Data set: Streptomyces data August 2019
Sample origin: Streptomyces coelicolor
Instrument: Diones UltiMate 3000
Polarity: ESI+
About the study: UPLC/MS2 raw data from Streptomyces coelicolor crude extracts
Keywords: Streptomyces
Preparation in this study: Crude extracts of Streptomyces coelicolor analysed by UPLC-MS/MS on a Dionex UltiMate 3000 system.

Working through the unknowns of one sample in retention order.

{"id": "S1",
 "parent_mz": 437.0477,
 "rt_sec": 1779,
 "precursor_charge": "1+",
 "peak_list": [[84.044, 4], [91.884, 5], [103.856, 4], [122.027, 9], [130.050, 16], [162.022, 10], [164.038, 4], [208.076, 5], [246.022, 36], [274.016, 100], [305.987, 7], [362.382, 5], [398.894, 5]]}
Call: Likely formula C18H16N2O7S2 ([M+H]+, ion C18H17N2O7S2+). Likely class: Carboxylic acids and derivatives. (p = 0.86).
Fragment ions: 274.016 = C13H8NO4S+; 246.022 = C12H8NO3S+; 208.076 = C14H10NO+; 164.038 = C5H10NO3S+; 162.022 = C5H8NO3S+; 130.050 = C5H8NO3+; 122.027 = C3H8NO2S+; 84.044 = C4H6NO+

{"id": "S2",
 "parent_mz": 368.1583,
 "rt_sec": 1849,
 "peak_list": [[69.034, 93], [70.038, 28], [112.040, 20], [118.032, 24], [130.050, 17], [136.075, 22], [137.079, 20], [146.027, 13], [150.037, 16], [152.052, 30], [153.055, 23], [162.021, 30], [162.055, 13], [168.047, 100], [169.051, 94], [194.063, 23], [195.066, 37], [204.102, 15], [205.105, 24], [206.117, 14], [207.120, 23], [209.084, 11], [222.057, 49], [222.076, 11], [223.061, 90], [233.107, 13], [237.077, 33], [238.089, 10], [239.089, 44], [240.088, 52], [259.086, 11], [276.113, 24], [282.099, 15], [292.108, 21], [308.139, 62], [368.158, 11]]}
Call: Likely formula C20H21N3O4 ([M+H]+, ion C20H22N3O4+). A better scan would help confirm this. (p = 0.80).
Fragment ions: 368.158 = precursor; 308.139 = C18H18N3O2+ (C2H4O2 lost); 292.108 = C17H14N3O2+ (C3H8O2 lost); 276.113 = C17H14N3O+ (C3H8O3 lost); 259.086 = C17H11N2O+; 233.107 = C16H13N2+; 222.076 = C11H12NO4+; 206.117 = C12H16NO2+; 204.102 = C12H14NO2+; 195.066 = C10H11O4+; 162.055 = C9H8NO2+; 153.055 = C8H9O3+; 136.075 = C8H10NO+; 130.050 = C5H8NO3+; 112.040 = C5H6NO2+; 69.034 = C4H5O+

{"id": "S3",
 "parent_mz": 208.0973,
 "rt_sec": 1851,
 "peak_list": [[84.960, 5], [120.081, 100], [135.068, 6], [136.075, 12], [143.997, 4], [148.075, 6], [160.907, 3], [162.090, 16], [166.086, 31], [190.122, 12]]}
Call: [M+H]+ of C11H13NO3; probably N-acetylphenylalanine, CC(=O)NC(Cc1ccccc1)C(=O)O or a near isomer. Likely class: Carboxylic acids and derivatives. (p = 0.75).
Fragment ions: 166.086 = C9H12NO2+ (C2H2O lost); 162.090 = C10H12NO+ (CH2O2 lost); 148.075 = C9H10NO+ (C2H4O2 lost); 136.075 = C8H10NO+ (C3H4O2 lost); 120.081 = C8H10N+ (C3H4O3 lost)
Ranked candidates for C11H13NO3 [M+H]+: N-acetylphenylalanine, CC(=O)NC(Cc1ccccc1)C(=O)O (46%); other (54%)

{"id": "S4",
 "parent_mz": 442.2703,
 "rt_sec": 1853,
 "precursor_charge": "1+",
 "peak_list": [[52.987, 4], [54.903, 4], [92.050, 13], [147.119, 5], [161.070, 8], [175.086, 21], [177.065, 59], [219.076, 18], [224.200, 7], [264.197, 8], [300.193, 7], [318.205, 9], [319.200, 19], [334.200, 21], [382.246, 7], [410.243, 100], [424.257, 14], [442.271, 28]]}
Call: Likely formula C25H35N3O4 ([M+H]+, ion C25H36N3O4+). (p = 0.84).
Fragment ions: 442.271 = precursor; 424.257 = C25H34N3O3+ (H2O lost); 410.243 = C24H32N3O3+ (CH4O lost); 382.246 = C23H32N3O2+ (C2H4O2 lost); 334.200 = C19H28NO4+; 319.200 = C18H27N2O3+; 318.205 = C19H28NO3+; 264.197 = C16H26NO2+; 224.200 = C14H26NO+; 219.076 = C11H11N2O3+; 177.065 = C9H9N2O2+; 175.086 = C10H11N2O+; 161.070 = C9H9N2O+; 92.050 = C6H6N+

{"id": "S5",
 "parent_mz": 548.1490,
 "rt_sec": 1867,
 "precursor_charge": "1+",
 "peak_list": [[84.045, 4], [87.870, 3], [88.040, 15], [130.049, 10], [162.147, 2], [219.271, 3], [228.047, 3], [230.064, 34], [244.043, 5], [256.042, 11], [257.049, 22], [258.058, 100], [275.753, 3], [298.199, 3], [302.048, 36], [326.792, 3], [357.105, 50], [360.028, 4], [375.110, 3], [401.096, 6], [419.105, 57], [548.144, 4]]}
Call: Losses from the precursor: C5H7NO3 to 419.105. Small ions: 88.040 C3H6NO2+. Formula: undetermined. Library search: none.

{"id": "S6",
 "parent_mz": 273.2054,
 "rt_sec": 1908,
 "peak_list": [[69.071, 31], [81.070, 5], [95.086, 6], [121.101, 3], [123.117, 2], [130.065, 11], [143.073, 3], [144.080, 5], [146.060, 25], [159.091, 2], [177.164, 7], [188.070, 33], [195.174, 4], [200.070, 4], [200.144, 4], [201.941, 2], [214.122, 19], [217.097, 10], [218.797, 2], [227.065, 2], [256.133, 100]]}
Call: Small ions: 130.065 C9H8N+, 95.086 C7H11+, 81.070 C6H9+, 69.071 C5H9+. Formula: undetermined. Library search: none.

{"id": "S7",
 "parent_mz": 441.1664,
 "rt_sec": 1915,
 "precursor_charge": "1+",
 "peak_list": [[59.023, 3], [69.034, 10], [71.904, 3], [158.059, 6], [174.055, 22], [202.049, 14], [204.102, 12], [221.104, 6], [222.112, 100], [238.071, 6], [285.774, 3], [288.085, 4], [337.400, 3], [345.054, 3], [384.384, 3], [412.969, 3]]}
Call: Ion formula probably C23H25N2O7+. (p = 0.50).
Fragment ions: 288.085 = C15H14NO5+; 238.071 = C11H12NO5+; 222.112 = C12H16NO3+; 204.102 = C12H14NO2+; 202.049 = C11H8NO3+; 174.055 = C10H8NO2+; 158.059 = C10H8NO+; 69.034 = C4H5O+

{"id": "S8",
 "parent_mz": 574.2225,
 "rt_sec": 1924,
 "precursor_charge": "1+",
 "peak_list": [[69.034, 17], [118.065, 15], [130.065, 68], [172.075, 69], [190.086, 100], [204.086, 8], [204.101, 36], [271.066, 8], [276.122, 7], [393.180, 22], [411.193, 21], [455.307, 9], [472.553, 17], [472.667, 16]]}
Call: Small ions: 130.065 C9H8N+, 118.065 C8H8N+, 69.034 C4H5O+. Often a marker: 130.065 (indole methylene); isomers are possible. Formula: undetermined. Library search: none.

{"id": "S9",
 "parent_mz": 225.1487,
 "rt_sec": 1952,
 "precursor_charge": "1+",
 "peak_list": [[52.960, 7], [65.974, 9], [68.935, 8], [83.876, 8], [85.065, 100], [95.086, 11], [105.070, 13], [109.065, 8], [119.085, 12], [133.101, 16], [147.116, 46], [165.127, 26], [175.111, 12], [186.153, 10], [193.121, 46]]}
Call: [M+H]+ of C13H20O3; best candidate, uncertain: Methyl jasmonate, CCC=CCC1C(=O)CCC1CC(=O)OC. (p = 0.55).
Fragment ions: 193.121 = C12H17O2+ (CH4O lost); 175.111 = C12H15O+ (CH6O2 lost); 165.127 = C11H17O+ (C2H4O2 lost); 147.116 = C11H15+ (C2H6O3 lost); 133.101 = C10H13+ (C3H8O3 lost); 119.085 = C9H11+; 109.065 = C7H9O+; 105.070 = C8H9+; 95.086 = C7H11+; 85.065 = C5H9O+
Ranked candidates for C13H20O3 [M+H]+: Methyl jasmonate, CCC=CCC1C(=O)CCC1CC(=O)OC (55%); other (45%)

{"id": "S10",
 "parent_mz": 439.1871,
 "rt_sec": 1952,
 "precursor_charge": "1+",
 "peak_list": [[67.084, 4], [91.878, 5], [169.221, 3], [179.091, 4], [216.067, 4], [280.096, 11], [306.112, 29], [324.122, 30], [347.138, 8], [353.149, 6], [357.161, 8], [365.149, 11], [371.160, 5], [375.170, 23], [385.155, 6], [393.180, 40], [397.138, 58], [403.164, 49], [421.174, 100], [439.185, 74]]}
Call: Ion formula probably C24H27N2O6+. (p = 0.57).
Fragment ions: 439.185 = precursor; 421.174 = C24H25N2O5+ (H2O lost); 403.164 = C24H23N2O4+ (2 H2O lost); 397.138 = C21H21N2O6+ (C3H6 lost); 393.180 = C23H25N2O4+ (CH2O2 lost); 385.155 = C24H21N2O3+ (3 H2O lost); 375.170 = C23H23N2O3+ (CH2O2 + H2O lost); 371.160 = C20H23N2O5+ (C4H4O lost); 365.149 = C21H21N2O4+ (C3H6O2 lost); 357.161 = C23H21N2O2+ (CH6O4 lost); 353.149 = C20H21N2O4+ (C4H6O2 lost); 347.138 = C21H19N2O3+ (C3H8O3 lost); 324.122 = C19H18NO4+; 306.112 = C19H16NO3+; 280.096 = C17H14NO3+

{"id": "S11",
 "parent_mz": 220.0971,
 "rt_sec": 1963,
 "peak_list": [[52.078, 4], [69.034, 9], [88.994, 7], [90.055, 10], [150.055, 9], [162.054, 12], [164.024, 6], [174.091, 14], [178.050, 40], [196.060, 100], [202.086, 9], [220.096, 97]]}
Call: Ion formula probably C12H14NO3+.

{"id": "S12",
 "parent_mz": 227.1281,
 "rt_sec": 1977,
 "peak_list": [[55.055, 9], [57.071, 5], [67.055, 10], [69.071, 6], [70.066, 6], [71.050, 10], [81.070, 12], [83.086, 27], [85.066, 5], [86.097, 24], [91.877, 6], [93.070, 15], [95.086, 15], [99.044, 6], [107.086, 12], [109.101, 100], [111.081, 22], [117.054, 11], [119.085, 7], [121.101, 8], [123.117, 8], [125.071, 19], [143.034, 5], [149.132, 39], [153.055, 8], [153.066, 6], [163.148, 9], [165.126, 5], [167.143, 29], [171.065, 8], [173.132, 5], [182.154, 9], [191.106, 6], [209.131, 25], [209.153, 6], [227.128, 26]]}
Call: Losses from the precursor: C5H8O4 to 95.086, C6H10O4 to 81.070. Small ions: 149.132 C11H17+, 123.117 C9H15+, 121.101 C9H13+, 119.085 C9H11+, 117.054 C5H9O3+, 109.101 C8H13+, 107.086 C8H11+, 95.086 C7H11+, 93.070 C7H9+, 86.097 C5H12N+, 83.086 C6H11+, 81.070 C6H9+, 70.066 C4H8N+, 69.071 C5H9+, 67.055 C5H7+, 55.055 C4H7+. Often a marker: 86.097 (leucine or isoleucine immonium); isomers are possible. Formula: undetermined. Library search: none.

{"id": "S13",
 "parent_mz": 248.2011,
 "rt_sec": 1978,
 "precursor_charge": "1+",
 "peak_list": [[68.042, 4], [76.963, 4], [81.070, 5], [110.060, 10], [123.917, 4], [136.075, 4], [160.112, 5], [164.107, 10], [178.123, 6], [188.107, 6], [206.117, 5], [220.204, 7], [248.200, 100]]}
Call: Ion formula probably C16H26NO+. (p = 0.70).
Fragment ions: 248.200 = precursor; 220.204 = C15H26N+ (CO lost); 178.123 = C11H16NO+ (C5H10 lost); 164.107 = C10H14NO+ (C6H12 lost); 160.112 = C11H14N+ (C5H12O lost); 136.075 = C8H10NO+; 110.060 = C6H8NO+; 81.070 = C6H9+

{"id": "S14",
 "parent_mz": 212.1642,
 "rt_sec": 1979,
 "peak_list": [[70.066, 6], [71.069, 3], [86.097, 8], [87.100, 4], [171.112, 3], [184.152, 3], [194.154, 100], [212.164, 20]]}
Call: Likely formula C12H21NO2 ([M+H]+, ion C12H22NO2+). (p = 0.76).
Fragment ions: 212.164 = precursor; 194.154 = C12H20NO+ (H2O lost); 86.097 = C5H12N+; 70.066 = C4H8N+

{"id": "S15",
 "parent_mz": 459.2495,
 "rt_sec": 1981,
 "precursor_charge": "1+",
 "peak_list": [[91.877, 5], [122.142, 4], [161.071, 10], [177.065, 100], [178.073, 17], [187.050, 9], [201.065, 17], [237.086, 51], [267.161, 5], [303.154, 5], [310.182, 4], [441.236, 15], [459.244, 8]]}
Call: Losses from the precursor: H2O to 441.236. Formula candidates: C25H35N2O6+, score 0.59. If right, neutral C25H34N2O6, [M+H]+. If C25H35N2O6+: peaks explained: 441.236 C25H33N2O5+, 310.182 C20H24NO2+, 303.154 C13H23N2O6+, 237.086 C11H13N2O4+, 201.065 C11H9N2O2+, 187.050 C10H7N2O2+, 177.065 C9H9N2O2+, 161.071 C9H9N2O+. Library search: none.
